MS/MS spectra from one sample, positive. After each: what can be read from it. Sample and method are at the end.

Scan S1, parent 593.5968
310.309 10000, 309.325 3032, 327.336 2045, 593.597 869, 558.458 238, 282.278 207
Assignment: Likely CCCCCCCCCCCCCCCCCC(=O)NCCNC(=O)CCCCCCCCCCCCCCCCC or a close isomer (C38H76N2O2, [M+H]+). Likely class: Fatty Acyls. Confidence 0.75. Observed at 444 s.
Chance of each structure for C38H76N2O2 [M+H]+: CCCCCCCCCCCCCCCCCC(=O)NCCNC(=O)CCCCCCCCCCCCCCCCC 0.75; not listed 0.25
Peak formulas, by exact mass: 593.597 = C38H77N2O2+ precursor; 327.336 = C20H43N2O+; 310.309 = C20H40NO+; 309.325 = C20H41N2+

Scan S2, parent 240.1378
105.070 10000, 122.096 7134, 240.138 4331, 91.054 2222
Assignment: [M+H]+ of C16H17NO, probably 2-phenyl-N-(2-phenylethyl)acetamide, O=C(Cc1ccccc1)NCCc1ccccc1. Confidence 0.72. Observed at 230 s.
Chance of each structure for C16H17NO [M+H]+: 2-phenyl-N-(2-phenylethyl)acetamide, O=C(Cc1ccccc1)NCCc1ccccc1 0.72; not listed 0.28
Peak formulas, by exact mass: 240.138 = C16H18NO+ precursor; 122.096 = C8H12N+ (piece *NCCc1ccccc1); 105.070 = C8H9+ (piece *CCc1ccccc1); 91.054 = C7H7+ benzyl/tropylium

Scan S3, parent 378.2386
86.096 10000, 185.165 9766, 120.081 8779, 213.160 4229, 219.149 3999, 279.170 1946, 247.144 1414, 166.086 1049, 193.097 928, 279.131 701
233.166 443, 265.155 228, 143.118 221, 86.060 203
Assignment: [M+H]+ of C20H31N3O4; a weak lead is Val-Ile-Phe, CCC(C)C(NC(=O)C(N)C(C)C)C(=O)NC(Cc1ccccc1)C(=O)O or something close to it. Likely class: Polypeptides. Confidence 0.52. Observed at 146 s.
Chance of each structure for C20H31N3O4 [M+H]+: Val-Leu-Phe, CC(C)CC(NC(=O)C(N)C(C)C)C(=O)NC(Cc1ccccc1)C(=O)O 0.19; Val-Ile-Phe, CCC(C)C(NC(=O)C(N)C(C)C)C(=O)NC(Cc1ccccc1)C(=O)O 0.08; not listed 0.73
Peak formulas, by exact mass: 279.170 = C15H23N2O3+ loss of C5H9NO; 247.144 = C14H19N2O2+; 233.166 = C14H21N2O+; 219.149 = C13H19N2O+; 213.160 = C11H21N2O2+; 193.097 = C10H13N2O2+; 185.165 = C10H21N2O+; 166.086 = C9H12NO2+; 120.081 = C8H10N+; 86.096 = C5H12N+

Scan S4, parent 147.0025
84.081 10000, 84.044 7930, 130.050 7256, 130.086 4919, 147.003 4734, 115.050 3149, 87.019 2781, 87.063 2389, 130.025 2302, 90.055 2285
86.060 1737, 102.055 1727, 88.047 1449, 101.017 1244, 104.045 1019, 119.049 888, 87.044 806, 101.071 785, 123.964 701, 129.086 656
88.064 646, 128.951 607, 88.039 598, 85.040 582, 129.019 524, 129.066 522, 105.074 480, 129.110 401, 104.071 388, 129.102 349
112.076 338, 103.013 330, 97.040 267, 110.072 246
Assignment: Unknown. Observed at 21 s.

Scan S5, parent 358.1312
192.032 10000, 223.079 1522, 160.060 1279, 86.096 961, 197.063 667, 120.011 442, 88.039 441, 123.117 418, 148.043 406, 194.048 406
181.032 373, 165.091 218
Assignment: Tentative formulas, best first: C16H24NO6S+, score 0.70. If C16H24NO6S+: main product ions: 223.079 C12H15O2S+, 197.063 C10H13O2S+, 194.048 C6H12NO4S+, 192.032 C6H10NO4S+, 160.060 C6H10NO4+, 148.043 C5H10NO2S+, 123.117 C9H15+, 120.011 C3H6NO2S+, 88.039 C3H6NO2+, 86.096 C5H12N+. Observed at 177 s.

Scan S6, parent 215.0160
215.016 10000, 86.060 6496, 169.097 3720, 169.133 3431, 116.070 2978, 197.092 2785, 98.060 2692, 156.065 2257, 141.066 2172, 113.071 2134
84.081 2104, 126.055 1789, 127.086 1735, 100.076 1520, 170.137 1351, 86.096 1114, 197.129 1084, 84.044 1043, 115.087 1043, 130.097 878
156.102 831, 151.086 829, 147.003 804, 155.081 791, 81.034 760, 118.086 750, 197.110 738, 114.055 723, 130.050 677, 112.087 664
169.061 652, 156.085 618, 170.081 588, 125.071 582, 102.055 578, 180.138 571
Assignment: No annotation. Observed at 23 s.

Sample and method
Source: Homo sapiens
MS platform: Q Exactive
Material: tooth powder
Clinical group: no disease reported
Extract: methanol-water (1:1)
Method: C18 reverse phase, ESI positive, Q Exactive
Data set: phase2 1000 teeth
Keywords: Teeth, Stains
